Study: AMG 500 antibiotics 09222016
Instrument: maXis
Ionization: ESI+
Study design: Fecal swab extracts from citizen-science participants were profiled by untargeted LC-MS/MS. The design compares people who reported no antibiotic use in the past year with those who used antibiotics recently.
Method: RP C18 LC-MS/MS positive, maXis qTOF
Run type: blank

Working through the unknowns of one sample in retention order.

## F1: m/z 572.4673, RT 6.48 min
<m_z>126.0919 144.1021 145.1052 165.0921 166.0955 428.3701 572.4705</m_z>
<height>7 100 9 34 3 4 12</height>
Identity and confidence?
Ion C36H62NO4+, likely [M+H]+ of C36H61NO4; structure open. Class: Prenol lipids.
Structure candidates for C36H61NO4 [M+H]+, most likely first: Cc1c(C)c2c(c(C)c1O)CC(OC(=O)C1CCN(C)CC1)C(C)(CCCC(C)CCCC(C)CCCC(C)C)O2 (in silico) 0.19; other 0.81
Fragment ions: 126.0919 = C7H12NO+; 144.1021 = C7H14NO2+; 572.4705 = precursor

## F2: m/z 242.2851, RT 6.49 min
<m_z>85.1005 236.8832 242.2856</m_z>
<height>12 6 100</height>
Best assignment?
Ion formula C16H36N+; adduct and structure open. A better scan would help confirm this.
Fragment ions: 85.1005 = C6H13+ (C10H23N lost); 242.2856 = precursor

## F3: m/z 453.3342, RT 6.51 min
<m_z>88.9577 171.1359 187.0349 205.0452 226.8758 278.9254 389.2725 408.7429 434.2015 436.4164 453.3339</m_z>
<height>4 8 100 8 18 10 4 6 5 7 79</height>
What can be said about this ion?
Best ion formula, uncertain: C30H45O3+. A better scan would help confirm this. Much of the strong signal is not assigned to this ion.

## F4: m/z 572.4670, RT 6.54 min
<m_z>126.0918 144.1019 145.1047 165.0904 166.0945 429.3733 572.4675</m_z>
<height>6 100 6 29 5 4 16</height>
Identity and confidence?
Ion C36H62NO4+, likely [M+H]+ of C36H61NO4; structure open.
Structure candidates for C36H61NO4 [M+H]+, most likely first: Cc1c(C)c2c(c(C)c1O)CC(OC(=O)C1CCN(C)CC1)C(C)(CCCC(C)CCCC(C)CCCC(C)C)O2 (in silico) 0.19; other 0.81
Fragment ions: 126.0918 = C7H12NO+; 144.1019 = C7H14NO2+; 165.0904 = C10H13O2+; 429.3733 = C29H49O2+ (C7H13NO2 lost); 572.4675 = precursor

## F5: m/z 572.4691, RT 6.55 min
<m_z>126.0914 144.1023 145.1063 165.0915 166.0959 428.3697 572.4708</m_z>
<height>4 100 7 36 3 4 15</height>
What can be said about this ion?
Ion C36H62NO4+, likely [M+H]+ of C36H61NO4; structure open. Class: Prenol lipids.
Structure candidates for C36H61NO4 [M+H]+, most likely first: Cc1c(C)c2c(c(C)c1O)CC(OC(=O)C1CCN(C)CC1)C(C)(CCCC(C)CCCC(C)CCCC(C)C)O2 (in silico) 0.19; other 0.81
Fragment ions: 144.1023 = C7H14NO2+; 165.0915 = C10H13O2+; 572.4708 = precursor

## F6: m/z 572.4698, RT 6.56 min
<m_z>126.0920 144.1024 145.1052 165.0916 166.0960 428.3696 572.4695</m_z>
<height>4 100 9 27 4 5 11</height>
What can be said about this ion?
Ion C36H62NO4+, likely [M+H]+ of C36H61NO4; structure open. Class: Prenol lipids.
Structure candidates for C36H61NO4 [M+H]+, most likely first: Cc1c(C)c2c(c(C)c1O)CC(OC(=O)C1CCN(C)CC1)C(C)(CCCC(C)CCCC(C)CCCC(C)C)O2 (in silico) 0.19; other 0.81
Fragment ions: 126.0920 = C7H12NO+; 144.1024 = C7H14NO2+; 165.0916 = C10H13O2+; 572.4695 = precursor

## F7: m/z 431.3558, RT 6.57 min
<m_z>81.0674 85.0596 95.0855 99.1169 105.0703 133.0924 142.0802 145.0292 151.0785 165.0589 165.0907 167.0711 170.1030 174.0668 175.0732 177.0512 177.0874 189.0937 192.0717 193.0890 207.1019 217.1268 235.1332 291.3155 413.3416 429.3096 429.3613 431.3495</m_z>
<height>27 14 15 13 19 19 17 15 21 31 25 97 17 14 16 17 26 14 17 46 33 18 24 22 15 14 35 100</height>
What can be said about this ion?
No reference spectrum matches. No formula scored well.

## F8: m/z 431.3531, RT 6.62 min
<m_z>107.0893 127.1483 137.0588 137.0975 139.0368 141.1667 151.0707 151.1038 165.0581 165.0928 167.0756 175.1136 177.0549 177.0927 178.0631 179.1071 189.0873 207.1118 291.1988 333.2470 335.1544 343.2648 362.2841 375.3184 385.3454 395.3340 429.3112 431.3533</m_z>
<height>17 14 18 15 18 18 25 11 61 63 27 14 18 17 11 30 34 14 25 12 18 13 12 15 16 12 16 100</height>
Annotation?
Best ion formula, uncertain: C28H47O3+. A better scan would help confirm this. Much of the strong signal is not assigned to this ion.

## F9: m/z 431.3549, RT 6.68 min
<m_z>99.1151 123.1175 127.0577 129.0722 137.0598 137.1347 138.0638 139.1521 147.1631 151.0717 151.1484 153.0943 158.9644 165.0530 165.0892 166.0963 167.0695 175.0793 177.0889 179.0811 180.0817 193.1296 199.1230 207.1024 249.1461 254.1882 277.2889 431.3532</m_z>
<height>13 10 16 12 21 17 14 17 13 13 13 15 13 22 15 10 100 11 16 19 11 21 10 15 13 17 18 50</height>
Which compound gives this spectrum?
Best ion formula, uncertain: C28H47O3+. A better scan would help confirm this.

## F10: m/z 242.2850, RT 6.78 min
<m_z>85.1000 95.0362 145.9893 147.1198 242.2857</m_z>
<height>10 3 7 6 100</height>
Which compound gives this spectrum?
Ion formula C16H36N+; adduct and structure open. A better scan would help confirm this.

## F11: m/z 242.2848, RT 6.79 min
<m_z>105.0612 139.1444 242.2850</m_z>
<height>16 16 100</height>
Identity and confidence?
Best ion formula, uncertain: C16H36N+. A better scan would help confirm this.

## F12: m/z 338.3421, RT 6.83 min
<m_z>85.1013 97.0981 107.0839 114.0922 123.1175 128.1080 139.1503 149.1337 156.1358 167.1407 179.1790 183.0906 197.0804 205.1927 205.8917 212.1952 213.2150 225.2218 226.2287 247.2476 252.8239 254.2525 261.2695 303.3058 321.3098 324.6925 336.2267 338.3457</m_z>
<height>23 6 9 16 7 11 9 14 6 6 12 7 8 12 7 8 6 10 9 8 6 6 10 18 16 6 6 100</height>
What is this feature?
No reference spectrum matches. Formula candidates: C22H44NO+ (39% of fragment height). Losses from the precursor: H2O + NH3 to 303.3058.

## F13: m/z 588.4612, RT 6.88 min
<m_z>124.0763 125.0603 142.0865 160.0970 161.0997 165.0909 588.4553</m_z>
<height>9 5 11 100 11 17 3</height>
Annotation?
Best ion formula, uncertain: C36H62NO5+.
Fragment ions: 124.0763 = C7H10NO+; 125.0603 = C7H9O2+; 142.0865 = C7H12NO2+; 160.0970 = C7H14NO3+; 165.0909 = C10H13O2+; 588.4553 = precursor

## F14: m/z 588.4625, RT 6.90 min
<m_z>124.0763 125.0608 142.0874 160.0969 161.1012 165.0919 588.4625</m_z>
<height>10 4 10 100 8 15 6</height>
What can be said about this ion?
Best ion formula, uncertain: C36H62NO5+.
Fragment ions: 124.0763 = C7H10NO+; 160.0969 = C7H14NO3+; 165.0919 = C10H13O2+; 588.4625 = precursor

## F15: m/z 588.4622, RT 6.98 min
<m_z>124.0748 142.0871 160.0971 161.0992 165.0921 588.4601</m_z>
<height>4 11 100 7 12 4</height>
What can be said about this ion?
Best ion formula, uncertain: C36H62NO5+.
Fragment ions: 124.0748 = C7H10NO+; 142.0871 = C7H12NO2+; 160.0971 = C7H14NO3+; 588.4601 = precursor
